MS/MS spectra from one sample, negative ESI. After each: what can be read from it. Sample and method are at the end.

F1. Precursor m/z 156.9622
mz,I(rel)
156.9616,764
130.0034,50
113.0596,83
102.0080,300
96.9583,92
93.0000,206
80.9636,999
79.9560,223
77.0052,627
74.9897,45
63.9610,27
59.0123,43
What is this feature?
[M-H]- of C2H6O4S2; best candidate, uncertain: 1-hydroxy-2-sulfosulfanylethane, O=S(=O)(O)SCCO. Confidence 0.66.
Assigned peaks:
- 59.0123 C2H3O2-
- 74.9897 C2H3OS-
- 77.0052 C2H5OS-
- 80.9636 HO3S-
- 93.0000 C2H5O2S-
- 96.9583 HO4S-
- 156.9616 precursor
Candidates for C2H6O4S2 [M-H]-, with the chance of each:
- 1-hydroxy-2-sulfosulfanylethane, O=S(=O)(O)SCCO: 66%
- sulfosulfanyloxyethane, CCOSS(=O)(=O)O: 6%
- something else: 28%

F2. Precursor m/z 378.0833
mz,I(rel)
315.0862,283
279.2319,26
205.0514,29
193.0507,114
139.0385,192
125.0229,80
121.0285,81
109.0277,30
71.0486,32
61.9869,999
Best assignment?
Candidate ion formulas, none certain: C17H16NO9-, score 0.73; C18H20NO4S2-, score 0.15. Under C17H16NO9-: main product ions: 139.0385 C7H7O3-, 125.0229 C6H5O3-, 121.0285 C7H5O2-.

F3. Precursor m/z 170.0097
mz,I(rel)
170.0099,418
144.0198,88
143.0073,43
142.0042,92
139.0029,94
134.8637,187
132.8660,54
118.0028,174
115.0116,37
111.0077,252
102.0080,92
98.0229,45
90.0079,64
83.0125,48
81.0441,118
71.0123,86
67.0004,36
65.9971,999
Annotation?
Candidate ion formulas, none certain: C6H4NO5-, score 0.65. If right, neutral C6H5NO5, [M-H]-. Under C6H4NO5-: fragments: 111.0077 C5H3O3-, 98.0229 C4H4NO2-, 83.0125 C4H3O2-, 71.0123 C3H3O2-, 65.9971 C3NO-.

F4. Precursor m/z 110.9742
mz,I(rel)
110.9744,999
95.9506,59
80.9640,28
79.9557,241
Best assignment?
Reads as inorganic or metal-containing ion. Confidence 0.80.

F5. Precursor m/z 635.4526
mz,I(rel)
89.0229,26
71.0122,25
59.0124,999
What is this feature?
Small ions: 59.0124 C2H3O2-. Candidate ion formulas, none certain: C37H63O8-, score 0.60.

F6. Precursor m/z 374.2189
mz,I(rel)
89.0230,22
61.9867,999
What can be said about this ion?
Candidate ion formulas, none certain: C18H32NO7-, score 0.70.

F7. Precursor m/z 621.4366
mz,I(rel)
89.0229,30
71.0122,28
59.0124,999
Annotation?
Small ions: 59.0124 C2H3O2-. Candidate ion formulas, none certain: C36H61O8-, score 0.55. If right, neutral C36H62O8, [M-H]-.

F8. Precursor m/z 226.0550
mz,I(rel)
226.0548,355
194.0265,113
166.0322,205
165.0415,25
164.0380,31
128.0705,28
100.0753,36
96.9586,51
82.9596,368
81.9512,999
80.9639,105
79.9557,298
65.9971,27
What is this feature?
Precursor loses CH4O to 194.0265, C2H4O2 to 166.0322.

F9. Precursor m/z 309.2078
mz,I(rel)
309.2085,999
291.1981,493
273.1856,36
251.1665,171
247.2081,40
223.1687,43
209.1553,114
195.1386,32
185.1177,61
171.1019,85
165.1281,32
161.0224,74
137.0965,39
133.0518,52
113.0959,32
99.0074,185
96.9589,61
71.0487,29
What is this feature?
Small ions: 165.1281 C11H17O-.

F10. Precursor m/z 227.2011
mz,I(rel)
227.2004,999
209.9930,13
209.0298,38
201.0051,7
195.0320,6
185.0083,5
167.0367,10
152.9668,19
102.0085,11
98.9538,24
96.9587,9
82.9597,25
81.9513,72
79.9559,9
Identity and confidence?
Tentative composition C14H27O2-. May be an in-source fragment.

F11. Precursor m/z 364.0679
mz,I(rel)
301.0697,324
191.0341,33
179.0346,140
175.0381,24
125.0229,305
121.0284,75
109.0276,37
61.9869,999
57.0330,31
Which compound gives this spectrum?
Candidate ion formulas, none certain: C16H14NO9-, score 0.72; C17H18NO4S2-, score 0.17. Under C16H14NO9-: main product ions: 179.0346 C9H7O4-, 125.0229 C6H5O3-, 121.0284 C7H5O2-.

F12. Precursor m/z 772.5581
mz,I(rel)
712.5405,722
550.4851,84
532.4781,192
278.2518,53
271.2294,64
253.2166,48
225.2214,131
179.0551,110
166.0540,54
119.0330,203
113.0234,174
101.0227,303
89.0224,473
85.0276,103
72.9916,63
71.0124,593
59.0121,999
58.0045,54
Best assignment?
Tentatively the lipid HexCer 34:2;O3 (C40H75NO9, [M+CH3COO]-). Confidence 0.91.
Assigned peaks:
- 59.0121 C2H3O2-
- 71.0124 C3H3O2-
- 72.9916 C2HO3-
- 85.0276 C4H5O2-
- 89.0224 C3H5O3-
- 101.0227 C4H5O3-
- 113.0234 C5H5O3-
- 119.0330 C4H7O4-
- 179.0551 C6H11O6-
- 225.2214 C15H29O-
- 253.2166 C16H29O2-

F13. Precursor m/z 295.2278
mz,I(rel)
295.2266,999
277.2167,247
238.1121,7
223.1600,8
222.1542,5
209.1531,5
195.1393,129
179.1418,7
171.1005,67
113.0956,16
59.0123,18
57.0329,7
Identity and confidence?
Tentatively the lipid FA 18:2;O (C18H32O3, [M-H]-). Confidence 0.58.
Assigned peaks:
- 59.0123 C2H3O2-
- 113.0956 C7H13O-
- 171.1005 C9H15O3-
- 277.2167 C18H29O2-
- 295.2266 precursor

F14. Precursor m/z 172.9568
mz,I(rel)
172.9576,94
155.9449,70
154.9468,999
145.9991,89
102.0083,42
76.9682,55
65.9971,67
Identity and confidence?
Candidate ion formulas, none certain: C5H2ClN2OS-, score 0.47.

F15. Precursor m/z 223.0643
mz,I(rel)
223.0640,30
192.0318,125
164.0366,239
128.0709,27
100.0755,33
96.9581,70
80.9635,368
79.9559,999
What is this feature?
Tentative composition C8H15O5S-. Confidence 0.66.
Assigned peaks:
- 80.9635 HO3S-
- 96.9581 HO4S-
- 223.0640 precursor

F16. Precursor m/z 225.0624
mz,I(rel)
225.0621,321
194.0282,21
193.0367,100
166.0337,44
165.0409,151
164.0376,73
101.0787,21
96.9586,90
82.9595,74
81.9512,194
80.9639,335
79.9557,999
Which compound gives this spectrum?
Tentative composition C7H14NO5S-. What was isolated is the M+1 isotope of that ion. Confidence 0.88.

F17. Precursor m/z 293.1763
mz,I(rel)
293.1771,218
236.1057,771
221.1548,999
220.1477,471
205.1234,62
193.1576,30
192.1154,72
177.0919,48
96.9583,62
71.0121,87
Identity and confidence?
Tentative composition C17H25O4-. May be an in-source fragment.

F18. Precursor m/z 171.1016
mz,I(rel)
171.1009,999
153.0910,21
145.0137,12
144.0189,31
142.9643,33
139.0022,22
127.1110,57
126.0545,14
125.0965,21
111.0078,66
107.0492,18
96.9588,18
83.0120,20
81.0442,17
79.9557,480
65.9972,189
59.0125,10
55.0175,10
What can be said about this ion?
Precursor loses CO2 to 127.1110.

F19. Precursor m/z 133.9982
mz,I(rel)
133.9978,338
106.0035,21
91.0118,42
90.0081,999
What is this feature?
Tentative composition C5N3O2-. Confidence 0.68.
Assigned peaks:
- 90.0081 C4N3-
- 133.9978 precursor

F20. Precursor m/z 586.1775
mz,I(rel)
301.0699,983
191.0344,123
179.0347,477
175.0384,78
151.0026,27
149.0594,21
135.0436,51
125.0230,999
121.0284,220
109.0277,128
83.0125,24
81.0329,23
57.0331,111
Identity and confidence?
Candidate ion formulas, none certain: C25H32NO15-, score 0.68. If right, neutral C25H33NO15, [M-H]-. Under C25H32NO15-: fragment formulas: 301.0699 C16H13O6-, 191.0344 C10H7O4-, 179.0347 C9H7O4-, 175.0384 C10H7O3-, 135.0436 C8H7O2-, 125.0230 C6H5O3-, 121.0284 C7H5O2-, 109.0277 C6H5O2-, 57.0331 C3H5O-.

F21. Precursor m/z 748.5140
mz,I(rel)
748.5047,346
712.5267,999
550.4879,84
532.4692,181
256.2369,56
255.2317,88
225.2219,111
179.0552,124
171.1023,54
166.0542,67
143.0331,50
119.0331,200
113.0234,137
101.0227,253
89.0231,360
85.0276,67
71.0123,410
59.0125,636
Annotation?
Tentatively the lipid HexCer 34:2;O3 (C40H75NO9, [M+Cl]-). Confidence 0.52.
Assigned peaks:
- 59.0125 C2H3O2-
- 71.0123 C3H3O2-
- 85.0276 C4H5O2-
- 89.0231 C3H5O3-
- 101.0227 C4H5O3-
- 113.0234 C5H5O3-
- 119.0331 C4H7O4-
- 143.0331 C6H7O4-
- 171.1023 C9H15O3-
- 179.0552 C6H11O6-
- 225.2219 C15H29O-
- 255.2317 C16H31O2-
- 532.4692 C34H62NO3-
- 712.5267 C40H74NO9-
- 748.5047 precursor

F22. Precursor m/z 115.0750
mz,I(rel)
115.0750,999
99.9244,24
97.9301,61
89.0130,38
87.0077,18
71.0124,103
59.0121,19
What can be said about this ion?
Precursor loses C4H8 to 59.0121. Small ions: 71.0124 C3H3O2-, 59.0121 C2H3O2-.

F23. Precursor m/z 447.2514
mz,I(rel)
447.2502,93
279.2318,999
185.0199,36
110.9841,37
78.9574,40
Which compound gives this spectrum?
Tentatively CCCCCC=CCC=CCCCCCCCC(=O)OCC(O)COP(=O)(O)OC or a related isomer (C22H41O7P, [M-H]-). Confidence 0.56.
Assigned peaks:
- 78.9574 O3P-
- 279.2318 C18H31O2-
- 447.2502 precursor
Candidates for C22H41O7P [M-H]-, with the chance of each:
- CCCCCC=CCC=CCCCCCCCC(=O)OCC(O)COP(=O)(O)OC: 56%
- CCCCCC=CCC=CCCCCCCCC(=O)OC(CO)COP(=O)(O)OC (in silico): 6%
- something else: 38%

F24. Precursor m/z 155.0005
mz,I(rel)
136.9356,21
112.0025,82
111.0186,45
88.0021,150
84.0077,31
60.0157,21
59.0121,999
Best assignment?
Small ions: 59.0121 C2H3O2-.

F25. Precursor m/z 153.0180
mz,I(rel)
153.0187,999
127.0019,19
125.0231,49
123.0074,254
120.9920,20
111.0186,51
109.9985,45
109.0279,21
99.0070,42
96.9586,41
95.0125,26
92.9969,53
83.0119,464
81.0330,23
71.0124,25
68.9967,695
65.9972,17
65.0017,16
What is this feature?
Precursor loses CH2O to 123.0074. Candidate ion formulas, none certain: C7H5O4-, score 0.87. If right, neutral C7H6O4, [M-H]-. Under C7H5O4-: fragment formulas: 125.0231 C6H5O3-, 99.0070 C4H3O3-, 83.0119 C4H3O2-, 68.9967 C3HO2-.
